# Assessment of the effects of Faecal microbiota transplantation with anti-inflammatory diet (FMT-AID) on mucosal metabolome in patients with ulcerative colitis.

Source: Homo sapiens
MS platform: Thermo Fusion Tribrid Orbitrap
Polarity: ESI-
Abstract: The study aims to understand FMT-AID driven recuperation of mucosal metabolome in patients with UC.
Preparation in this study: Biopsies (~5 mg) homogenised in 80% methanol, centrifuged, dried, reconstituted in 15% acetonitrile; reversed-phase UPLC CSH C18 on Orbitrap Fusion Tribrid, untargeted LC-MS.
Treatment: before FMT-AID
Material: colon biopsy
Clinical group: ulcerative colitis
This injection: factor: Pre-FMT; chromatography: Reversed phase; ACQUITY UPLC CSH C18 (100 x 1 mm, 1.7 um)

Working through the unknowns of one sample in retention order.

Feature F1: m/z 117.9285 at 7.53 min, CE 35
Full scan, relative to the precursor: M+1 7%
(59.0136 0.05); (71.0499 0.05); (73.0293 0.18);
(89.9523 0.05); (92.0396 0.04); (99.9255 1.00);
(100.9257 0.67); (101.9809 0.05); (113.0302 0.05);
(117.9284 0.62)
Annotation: Likely inorganic or metal-containing ion. (p = 0.80)

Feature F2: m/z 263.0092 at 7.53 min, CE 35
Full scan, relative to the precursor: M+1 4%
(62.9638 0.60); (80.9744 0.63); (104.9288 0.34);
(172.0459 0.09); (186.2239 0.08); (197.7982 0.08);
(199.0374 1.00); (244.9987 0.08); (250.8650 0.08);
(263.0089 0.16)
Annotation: Ion formula probably C5H13O8P2-.

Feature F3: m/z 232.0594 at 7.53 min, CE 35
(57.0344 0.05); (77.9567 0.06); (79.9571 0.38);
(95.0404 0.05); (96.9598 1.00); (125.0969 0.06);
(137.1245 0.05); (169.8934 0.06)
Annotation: Likely inorganic or metal-containing ion. A better scan would help confirm this. (p = 0.78)

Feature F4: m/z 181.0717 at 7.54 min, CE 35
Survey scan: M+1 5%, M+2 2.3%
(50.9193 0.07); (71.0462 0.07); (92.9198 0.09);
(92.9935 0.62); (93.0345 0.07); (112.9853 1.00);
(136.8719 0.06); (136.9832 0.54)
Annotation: Ion formula probably C6H13O6-. Some main peaks are unassigned, so the spectrum may be mixed.

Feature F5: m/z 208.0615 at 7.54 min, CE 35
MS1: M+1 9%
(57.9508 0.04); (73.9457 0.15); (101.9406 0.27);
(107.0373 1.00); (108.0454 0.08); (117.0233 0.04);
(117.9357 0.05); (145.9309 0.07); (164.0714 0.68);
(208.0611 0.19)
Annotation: Ion formula probably C10H10NO4-. A better scan would help confirm this. (p = 0.87).
Assigned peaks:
107.0373 C6H5NO-•
108.0454 C6H6NO-
164.0714 C9H10NO2- loss of CO2
208.0611 C10H10NO4- precursor

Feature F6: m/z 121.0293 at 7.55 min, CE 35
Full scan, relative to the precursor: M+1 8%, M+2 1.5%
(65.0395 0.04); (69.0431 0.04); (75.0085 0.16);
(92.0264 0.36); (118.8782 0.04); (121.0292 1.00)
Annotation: [M-H]- of C7H6O2; a weak lead is 3-Hydroxybenzaldehyde, O=Cc1cccc(O)c1 or something close to it. Class: Organooxygen compounds. (p = 0.51).
Chance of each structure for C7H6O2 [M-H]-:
3-Hydroxybenzaldehyde, O=Cc1cccc(O)c1 (0.37)
4-hydroxybenzaldehyde, O=Cc1ccc(O)cc1 (0.29)
3-(hydroxymethylidene)cyclopenta-1,4-diene-1-carbaldehyde, O=CC1=CC(=CO)C=C1 (0.03)
other (0.31)
Assigned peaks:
65.0395 C5H5- loss of C2O2
92.0264 C6H4O-•
121.0292 C7H5O2- precursor

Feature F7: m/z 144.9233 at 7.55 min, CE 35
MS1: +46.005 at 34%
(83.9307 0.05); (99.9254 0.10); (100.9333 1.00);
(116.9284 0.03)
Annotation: Likely inorganic or metal-containing ion. (p = 0.80)

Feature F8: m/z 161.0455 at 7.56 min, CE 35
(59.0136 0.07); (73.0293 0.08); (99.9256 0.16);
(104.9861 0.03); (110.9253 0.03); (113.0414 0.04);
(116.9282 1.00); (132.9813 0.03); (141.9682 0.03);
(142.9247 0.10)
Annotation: Likely inorganic or metal-containing ion. (p = 0.80) The spectrum may be mixed.
